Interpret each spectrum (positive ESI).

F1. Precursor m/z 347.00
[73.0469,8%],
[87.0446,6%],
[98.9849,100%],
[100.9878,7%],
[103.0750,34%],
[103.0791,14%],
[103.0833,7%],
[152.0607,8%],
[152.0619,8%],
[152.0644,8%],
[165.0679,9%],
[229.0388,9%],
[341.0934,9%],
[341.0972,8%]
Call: By mass alone: 103.0750 C5H11O2+, 87.0446 C4H7O2+. No confident formula. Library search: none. Retention time: 0.1 min.

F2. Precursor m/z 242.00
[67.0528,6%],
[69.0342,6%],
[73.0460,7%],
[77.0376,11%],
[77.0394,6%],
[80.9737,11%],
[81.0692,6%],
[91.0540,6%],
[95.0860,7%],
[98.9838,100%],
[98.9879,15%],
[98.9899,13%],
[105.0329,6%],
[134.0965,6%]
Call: No confident formula. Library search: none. Retention time: 0.1 min.

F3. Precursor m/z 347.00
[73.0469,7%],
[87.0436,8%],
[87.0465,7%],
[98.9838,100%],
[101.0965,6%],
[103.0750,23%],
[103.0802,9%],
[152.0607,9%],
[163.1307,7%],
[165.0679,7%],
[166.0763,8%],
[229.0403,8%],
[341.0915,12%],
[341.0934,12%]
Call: By mass alone: 103.0750 C5H11O2+, 101.0965 C6H13O+. No confident formula. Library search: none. Retention time: 0.1 min.

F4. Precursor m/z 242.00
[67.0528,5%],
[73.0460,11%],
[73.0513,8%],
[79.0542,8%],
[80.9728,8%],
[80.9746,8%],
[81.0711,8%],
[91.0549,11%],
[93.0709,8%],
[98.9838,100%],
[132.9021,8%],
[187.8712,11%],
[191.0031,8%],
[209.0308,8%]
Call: No confident formula. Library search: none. Retention time: 0.2 min.

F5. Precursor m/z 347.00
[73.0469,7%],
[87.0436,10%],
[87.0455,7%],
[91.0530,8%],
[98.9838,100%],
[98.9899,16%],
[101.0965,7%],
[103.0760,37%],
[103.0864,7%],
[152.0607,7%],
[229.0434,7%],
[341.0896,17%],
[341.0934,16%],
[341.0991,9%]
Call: By mass alone: 103.0864 C4H11N2O+, 101.0965 C6H13O+. No confident formula. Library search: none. Retention time: 0.2 min.

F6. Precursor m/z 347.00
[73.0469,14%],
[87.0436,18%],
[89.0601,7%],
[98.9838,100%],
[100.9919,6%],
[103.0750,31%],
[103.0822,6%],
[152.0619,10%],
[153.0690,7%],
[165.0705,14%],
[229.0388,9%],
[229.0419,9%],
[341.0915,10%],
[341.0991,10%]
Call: By mass alone: 103.0750 C5H11O2+, 89.0601 C4H9O2+. No confident formula. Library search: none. Retention time: 0.2 min.

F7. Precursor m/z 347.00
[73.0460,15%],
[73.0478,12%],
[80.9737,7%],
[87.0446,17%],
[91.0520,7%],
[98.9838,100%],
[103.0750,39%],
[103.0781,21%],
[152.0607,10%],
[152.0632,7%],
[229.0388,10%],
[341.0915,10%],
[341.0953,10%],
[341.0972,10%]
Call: By mass alone: 103.0750 C5H11O2+, 87.0446 C4H7O2+. No confident formula. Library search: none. Retention time: 0.2 min.

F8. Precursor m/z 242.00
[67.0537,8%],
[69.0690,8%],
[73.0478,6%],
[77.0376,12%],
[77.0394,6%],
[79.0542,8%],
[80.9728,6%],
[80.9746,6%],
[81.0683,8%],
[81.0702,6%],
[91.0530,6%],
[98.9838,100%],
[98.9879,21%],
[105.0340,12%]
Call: No confident formula. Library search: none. Retention time: 0.2 min.

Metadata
Organism listed for the study: Water
Sample metadata: material: drinking water passive sampler extract; method: pre-defined method, reversed-phase LC-HRMS
